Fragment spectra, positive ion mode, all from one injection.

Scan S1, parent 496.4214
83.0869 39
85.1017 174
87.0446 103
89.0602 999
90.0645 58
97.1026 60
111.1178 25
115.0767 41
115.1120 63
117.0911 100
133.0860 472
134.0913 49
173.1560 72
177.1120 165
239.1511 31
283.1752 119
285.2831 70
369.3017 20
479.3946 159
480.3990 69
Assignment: Tentatively 3,6,9,12,15,18-Hexaoxadotriacontan-1-ol, CCCCCCCCCCCCCCOCCOCCOCCOCCOCCOCCO or a related isomer (C26H54O7, [M+NH4]+). Retention time: 6.1 min.
Peaks: 479.3946: C26H55O7+ (NH3 lost); 283.1752: C12H27O7+; 117.0911: C6H13O2+; 115.1120: C7H15O+; 87.0446: C4H7O2+; 85.1017: C6H13+
Chance of each structure for C26H54O7 [M+NH4]+: 3,6,9,12,15,18-Hexaoxadotriacontan-1-ol, CCCCCCCCCCCCCCOCCOCCOCCOCCOCCOCCO 0.58; something else 0.42

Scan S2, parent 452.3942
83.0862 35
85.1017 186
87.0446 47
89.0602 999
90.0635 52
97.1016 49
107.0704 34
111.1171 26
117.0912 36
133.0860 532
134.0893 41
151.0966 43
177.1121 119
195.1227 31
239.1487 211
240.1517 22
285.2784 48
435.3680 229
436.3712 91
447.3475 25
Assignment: Tentatively CCCCCCCCCCCCCCOCCOCCOCCOCCOCCO or a related isomer (C24H50O6, [M+NH4]+). Retention time: 6.0 min.
Peaks: 435.3680: C24H51O6+ (NH3 lost); 239.1487: C10H23O6+; 151.0966: C6H15O4+; 97.1016: C7H13+; 87.0446: C4H7O2+; 85.1017: C6H13+
Chance of each structure for C24H50O6 [M+NH4]+: CCCCCCCCCCCCCCOCCOCCOCCOCCOCCO 0.55; something else 0.45

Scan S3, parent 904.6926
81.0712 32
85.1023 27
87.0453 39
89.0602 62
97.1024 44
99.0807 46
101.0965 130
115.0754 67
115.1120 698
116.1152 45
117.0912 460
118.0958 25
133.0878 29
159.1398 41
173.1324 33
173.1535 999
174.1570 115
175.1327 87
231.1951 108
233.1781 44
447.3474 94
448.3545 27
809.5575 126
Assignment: Ion formula probably C46H98NO15+. Class: Organooxygen compounds. Retention time: 6.0 min.
Peaks: 447.3474: C28H47O4+; 231.1951: C13H27O3+; 175.1327: C9H19O3+; 173.1535: C10H21O2+; 117.0912: C6H13O2+; 115.1120: C7H15O+; 115.0754: C6H11O2+; 101.0965: C6H13O+; 99.0807: C6H11O+; 89.0602: C4H9O2+
Chance of each structure for C46H94O15 [M+NH4]+: CCCCOCC(C)OCC(C)OCC(C)OCC(C)OCC(C)OCC(C)OCC(C)OCC(C)OCC(C)OCC(C)OCC(C)OCC(C)OCC(C)OCC(C)O 0.43; CCCCOC(C)COC(C)COC(C)COC(C)COC(C)COC(C)COC(C)COC(C)COC(C)COC(C)COC(C)COC(C)COC(C)COC(C)CO 0.09; something else 0.48

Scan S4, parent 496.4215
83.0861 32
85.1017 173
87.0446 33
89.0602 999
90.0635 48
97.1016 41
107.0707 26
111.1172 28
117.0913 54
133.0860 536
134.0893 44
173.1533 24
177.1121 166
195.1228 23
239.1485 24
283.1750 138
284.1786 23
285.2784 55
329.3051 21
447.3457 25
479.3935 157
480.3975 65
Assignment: Tentatively 3,6,9,12,15,18-Hexaoxadotriacontan-1-ol, CCCCCCCCCCCCCCOCCOCCOCCOCCOCCOCCO or a related isomer (C26H54O7, [M+NH4]+). Retention time: 6.0 min.
Peaks: 283.1750: C12H27O7+; 117.0913: C6H13O2+; 97.1016: C7H13+; 85.1017: C6H13+
Chance of each structure for C26H54O7 [M+NH4]+: 3,6,9,12,15,18-Hexaoxadotriacontan-1-ol, CCCCCCCCCCCCCCOCCOCCOCCOCCOCCOCCO 0.59; something else 0.41

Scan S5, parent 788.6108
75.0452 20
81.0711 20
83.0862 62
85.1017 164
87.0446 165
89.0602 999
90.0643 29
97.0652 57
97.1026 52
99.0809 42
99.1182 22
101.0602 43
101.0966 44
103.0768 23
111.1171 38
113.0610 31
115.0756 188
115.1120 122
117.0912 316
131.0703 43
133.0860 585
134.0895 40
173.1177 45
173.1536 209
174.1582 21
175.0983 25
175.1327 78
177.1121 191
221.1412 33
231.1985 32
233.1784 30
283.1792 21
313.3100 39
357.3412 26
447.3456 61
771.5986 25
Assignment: Tentatively CCCCCCCCCCCCCCCCOCCOCCOCCOCCOCCOCCOCCOCCOCCOCCOCCOCCO or a related isomer (C40H82O13, [M+NH4]+). Retention time: 6.0 min.
Peaks: 177.1121: C8H17O4+; 175.1327: C9H19O3+; 173.1536: C10H21O2+; 173.1177: C9H17O3+; 133.0860: C6H13O3+; 131.0703: C6H11O3+; 117.0912: C6H13O2+; 115.1120: C7H15O+; 115.0756: C6H11O2+; 101.0966: C6H13O+; 101.0602: C5H9O2+; 99.0809: C6H11O+; 97.0652: C6H9O+; 89.0602: C4H9O2+; 87.0446: C4H7O2+; 85.1017: C6H13+; 83.0862: C6H11+
Chance of each structure for C40H82O13 [M+NH4]+: CCCCCCCCCCCCCCCCOCCOCCOCCOCCOCCOCCOCCOCCOCCOCCOCCOCCO 0.38; CCCCCCCCC(CCCCCC)COCCOCCOCCOCCOCCOCCOCCOCCOCCOCCOCCOCCO 0.05; CCCCCCCCCCCCC(CC)COCCOCCOCCOCCOCCOCCOCCOCCOCCOCCOCCOCCO 0.04; something else 0.53

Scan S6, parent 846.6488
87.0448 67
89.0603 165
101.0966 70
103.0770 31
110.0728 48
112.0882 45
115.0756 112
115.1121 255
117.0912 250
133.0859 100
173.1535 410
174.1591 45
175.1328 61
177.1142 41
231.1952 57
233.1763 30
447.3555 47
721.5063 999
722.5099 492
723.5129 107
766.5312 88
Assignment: Ion formula probably C43H92NO14+. A better scan would help confirm this. Much of the strong signal is not assigned to this ion. Retention time: 6.0 min.

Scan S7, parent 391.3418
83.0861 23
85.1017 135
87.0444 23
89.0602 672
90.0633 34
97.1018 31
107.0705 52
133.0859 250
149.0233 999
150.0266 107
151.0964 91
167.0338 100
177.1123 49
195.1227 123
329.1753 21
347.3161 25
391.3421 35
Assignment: Ion formula C22H47O5+; adduct and structure open. Possibly formed in the source. Retention time: 6.0 min.
Peaks: 391.3421: C22H47O5+ precursor; 195.1227: C8H19O5+; 151.0964: C6H15O4+; 107.0705: C4H11O3+; 85.1017: C6H13+

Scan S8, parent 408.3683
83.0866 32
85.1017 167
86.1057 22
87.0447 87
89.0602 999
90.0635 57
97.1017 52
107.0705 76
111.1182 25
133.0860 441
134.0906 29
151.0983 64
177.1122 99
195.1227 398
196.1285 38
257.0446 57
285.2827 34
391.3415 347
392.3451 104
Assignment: Tentatively 2-[2-[2-(2-tetradecoxyethoxy)ethoxy]ethoxy]ethanol, CCCCCCCCCCCCCCOCCOCCOCCOCCO or a related isomer (C22H46O5, [M+NH4]+). Class: Organooxygen compounds. Retention time: 6.1 min.
Peaks: 391.3415: C22H47O5+ (NH3 lost); 195.1227: C8H19O5+; 107.0705: C4H11O3+; 97.1017: C7H13+; 87.0447: C4H7O2+; 85.1017: C6H13+
Chance of each structure for C22H46O5 [M+NH4]+: 2-[2-[2-(2-tetradecoxyethoxy)ethoxy]ethoxy]ethanol, CCCCCCCCCCCCCCOCCOCCOCCOCCO 0.69; something else 0.31

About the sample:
Source given for the study: environmental samples
Instrument: Q-Exactive
Preparation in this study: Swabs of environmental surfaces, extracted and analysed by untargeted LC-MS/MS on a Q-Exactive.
Material: environmental swab
Setting: human habitat
Project: MS Human Habitat Group 2
Repository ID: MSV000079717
